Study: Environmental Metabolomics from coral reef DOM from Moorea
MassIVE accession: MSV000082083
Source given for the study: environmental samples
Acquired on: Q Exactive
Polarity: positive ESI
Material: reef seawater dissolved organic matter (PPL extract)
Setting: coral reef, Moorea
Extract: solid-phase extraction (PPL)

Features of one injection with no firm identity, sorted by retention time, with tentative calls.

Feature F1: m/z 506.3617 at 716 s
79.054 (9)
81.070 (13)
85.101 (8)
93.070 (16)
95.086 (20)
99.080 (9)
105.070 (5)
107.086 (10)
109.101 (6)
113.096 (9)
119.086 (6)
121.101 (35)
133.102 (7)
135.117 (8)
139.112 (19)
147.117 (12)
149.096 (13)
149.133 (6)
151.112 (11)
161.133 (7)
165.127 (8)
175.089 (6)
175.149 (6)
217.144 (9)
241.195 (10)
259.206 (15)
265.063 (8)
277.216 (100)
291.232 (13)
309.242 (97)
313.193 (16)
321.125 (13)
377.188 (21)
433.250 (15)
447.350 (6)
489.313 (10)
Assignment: Fragments with one fitting formula: 165.127 C11H17O+, 161.133 C12H17+, 151.112 C10H15O+, 149.133 C11H17+, 149.096 C10H13O+, 147.117 C11H15+, 139.112 C9H15O+, 135.117 C10H15+, 133.102 C10H13+, 121.101 C9H13+, 119.086 C9H11+, 113.096 C7H13O+, 109.101 C8H13+, 107.086 C8H11+, 105.070 C8H9+, 99.080 C6H11O+, 95.086 C7H11+, 93.070 C7H9+, 85.101 C6H13+, 81.070 C6H9+, 79.054 C6H7+. Formula candidates: C26H53NO6P+, score 0.47. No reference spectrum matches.

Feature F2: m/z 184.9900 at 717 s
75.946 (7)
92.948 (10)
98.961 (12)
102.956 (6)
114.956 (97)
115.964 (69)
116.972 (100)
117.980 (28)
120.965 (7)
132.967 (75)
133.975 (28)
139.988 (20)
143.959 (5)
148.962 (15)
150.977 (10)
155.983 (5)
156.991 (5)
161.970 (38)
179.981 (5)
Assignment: Reads as inorganic or metal-containing ion. Confidence 0.80.

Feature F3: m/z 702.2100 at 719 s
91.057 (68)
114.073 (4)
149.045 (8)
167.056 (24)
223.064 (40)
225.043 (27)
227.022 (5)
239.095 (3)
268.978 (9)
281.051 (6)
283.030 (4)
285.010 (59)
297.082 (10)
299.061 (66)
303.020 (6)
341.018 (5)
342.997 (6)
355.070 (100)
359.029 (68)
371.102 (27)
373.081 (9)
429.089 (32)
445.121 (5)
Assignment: Reads as siloxane background ion. Confidence 0.95.

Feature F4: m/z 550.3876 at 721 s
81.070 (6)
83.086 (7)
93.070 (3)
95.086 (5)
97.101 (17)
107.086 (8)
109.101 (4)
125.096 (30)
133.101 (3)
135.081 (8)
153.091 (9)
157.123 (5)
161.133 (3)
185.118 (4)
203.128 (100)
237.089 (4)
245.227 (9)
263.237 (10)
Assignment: Formula candidates: C28H57NO7P+, score 0.81. If right, neutral C28H56NO7P, [M+H]+. Assuming C28H57NO7P+: peaks explained: 263.237 C18H31O+, 245.227 C18H29+, 237.089 C9H18O5P+, 203.128 C10H19O4+, 157.123 C9H17O2+, 153.091 C9H13O2+, 135.081 C9H11O+, 125.096 C8H13O+, 109.101 C8H13+, 107.086 C8H11+, 97.101 C7H13+, 95.086 C7H11+, 83.086 C6H11+, 81.070 C6H9+. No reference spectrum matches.

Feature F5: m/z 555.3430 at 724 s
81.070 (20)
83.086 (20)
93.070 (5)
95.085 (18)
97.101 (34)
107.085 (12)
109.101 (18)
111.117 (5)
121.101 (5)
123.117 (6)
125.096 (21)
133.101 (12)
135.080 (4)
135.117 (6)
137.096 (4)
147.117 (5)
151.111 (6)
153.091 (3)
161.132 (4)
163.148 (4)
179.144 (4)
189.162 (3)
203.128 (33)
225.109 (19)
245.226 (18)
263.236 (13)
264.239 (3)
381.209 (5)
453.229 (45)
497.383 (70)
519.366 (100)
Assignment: Neutral losses: HCl to 519.366. Fragments with one fitting formula: 135.117 C10H15+, 133.101 C10H13+, 125.096 C8H13O+, 123.117 C9H15+, 121.101 C9H13+, 111.117 C8H15+, 109.101 C8H13+, 107.085 C8H11+, 97.101 C7H13+, 95.085 C7H11+, 83.086 C6H11+, 81.070 C6H9+. Formula: undetermined. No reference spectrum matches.

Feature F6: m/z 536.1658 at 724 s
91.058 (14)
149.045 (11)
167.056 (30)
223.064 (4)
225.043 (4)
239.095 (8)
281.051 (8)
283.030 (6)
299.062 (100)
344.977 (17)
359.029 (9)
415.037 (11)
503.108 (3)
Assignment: Reads as siloxane background ion. Confidence 0.95.

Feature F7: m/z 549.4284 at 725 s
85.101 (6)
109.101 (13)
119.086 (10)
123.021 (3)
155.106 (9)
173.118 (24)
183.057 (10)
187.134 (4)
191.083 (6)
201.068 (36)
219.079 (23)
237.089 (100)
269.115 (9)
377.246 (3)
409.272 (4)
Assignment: Formula candidates: C30H62O6P+, score 0.77; C35H58NaO3+, score 0.21. If right, neutral C30H61O6P, [M+H]+. Assuming C30H62O6P+: fragment formulas: 269.115 C10H22O6P+, 237.089 C9H18O5P+, 219.079 C9H16O4P+, 201.068 C9H14O3P+, 191.083 C8H16O3P+, 187.134 C10H19O3+, 173.118 C9H17O3+, 155.106 C9H15O2+, 119.086 C9H11+, 109.101 C8H13+, 85.101 C6H13+. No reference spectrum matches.

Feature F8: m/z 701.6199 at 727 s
81.070 (3)
95.086 (3)
105.070 (32) = C8H9+
117.070 (22) = C9H9+
131.086 (28) = C10H11+
143.085 (6) = C11H11+
145.101 (11) = C11H13+
355.073 (5)
355.298 (14)
359.031 (3)
384.327 (100) = C26H42NO+
401.353 (86) = C26H45N2O+
665.599 (56) = C44H77N2O2+ (2 H2O lost)
Assignment: Tentatively CCCCCCC(O)CCCCCCCCCCC(=O)NCc1cccc(CNC(=O)CCCCCCCCCCC(O)CCCCCC)c1 or a related isomer (C44H80N2O4, [M+H]+). Confidence 0.53.
Possible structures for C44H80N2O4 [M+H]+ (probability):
  CCCCCCC(O)CCCCCCCCCCC(=O)NCc1cccc(CNC(=O)CCCCCCCCCCC(O)CCCCCC)c1, p=0.53
  none of these, p=0.47

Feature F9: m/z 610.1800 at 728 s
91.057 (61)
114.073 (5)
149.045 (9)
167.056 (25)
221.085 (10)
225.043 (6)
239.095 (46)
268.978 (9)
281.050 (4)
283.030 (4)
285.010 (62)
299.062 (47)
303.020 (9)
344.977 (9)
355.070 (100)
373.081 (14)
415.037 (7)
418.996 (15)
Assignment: Reads as siloxane background ion. Confidence 0.95.

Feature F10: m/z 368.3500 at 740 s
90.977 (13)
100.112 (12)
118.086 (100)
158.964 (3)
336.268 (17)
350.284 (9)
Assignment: Fragments with one fitting formula: 118.086 C5H12NO2+, 100.112 C6H14N+. Formula: undetermined. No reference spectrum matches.

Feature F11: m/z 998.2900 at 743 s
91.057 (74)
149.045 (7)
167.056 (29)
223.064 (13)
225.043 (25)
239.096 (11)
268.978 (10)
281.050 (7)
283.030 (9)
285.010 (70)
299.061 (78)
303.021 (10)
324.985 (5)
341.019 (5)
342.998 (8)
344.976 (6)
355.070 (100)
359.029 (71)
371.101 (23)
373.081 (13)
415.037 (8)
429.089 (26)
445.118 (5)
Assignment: Reads as siloxane background ion. Confidence 0.95.

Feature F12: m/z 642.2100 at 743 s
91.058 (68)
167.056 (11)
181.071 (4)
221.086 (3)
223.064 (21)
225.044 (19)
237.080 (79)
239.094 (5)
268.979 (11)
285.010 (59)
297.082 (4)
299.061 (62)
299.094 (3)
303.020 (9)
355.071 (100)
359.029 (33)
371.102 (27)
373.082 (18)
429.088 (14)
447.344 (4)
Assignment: Reads as siloxane background ion. Confidence 0.95.

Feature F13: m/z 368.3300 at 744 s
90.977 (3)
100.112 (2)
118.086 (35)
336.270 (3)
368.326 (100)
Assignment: Fragments with one fitting formula: 118.086 C5H12NO2+, 100.112 C6H14N+. Formula: undetermined. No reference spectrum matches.

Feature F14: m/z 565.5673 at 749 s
281.295 (28) = C18H37N2+
282.279 (97) = C18H36NO+
299.306 (20) = C18H39N2O+
309.326 (30) = C20H41N2+
310.310 (100) = C20H40NO+
327.337 (20) = C20H43N2O+
565.566 (15) = precursor
Assignment: [M+H]+ of C36H72N2O2; probably N-[2-(hexadecanoylamino)ethyl]octadecanamide, CCCCCCCCCCCCCCCCCC(=O)NCCNC(=O)CCCCCCCCCCCCCCC or a near isomer. Confidence 0.73.
Possible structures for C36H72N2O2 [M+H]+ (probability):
  N-[2-(hexadecanoylamino)ethyl]octadecanamide, CCCCCCCCCCCCCCCCCC(=O)NCCNC(=O)CCCCCCCCCCCCCCC, p=0.73
  none of these, p=0.27

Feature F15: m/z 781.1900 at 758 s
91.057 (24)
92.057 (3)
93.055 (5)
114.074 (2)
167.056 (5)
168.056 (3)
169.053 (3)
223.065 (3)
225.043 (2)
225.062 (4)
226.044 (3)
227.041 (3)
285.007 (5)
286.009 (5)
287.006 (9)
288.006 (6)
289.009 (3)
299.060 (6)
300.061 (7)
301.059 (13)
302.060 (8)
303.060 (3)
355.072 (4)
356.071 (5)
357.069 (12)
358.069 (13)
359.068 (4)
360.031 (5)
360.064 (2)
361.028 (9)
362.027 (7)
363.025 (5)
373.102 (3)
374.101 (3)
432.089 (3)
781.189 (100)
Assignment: Fragments with one fitting formula: 93.055 C3H9O3+. Formula: undetermined. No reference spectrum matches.
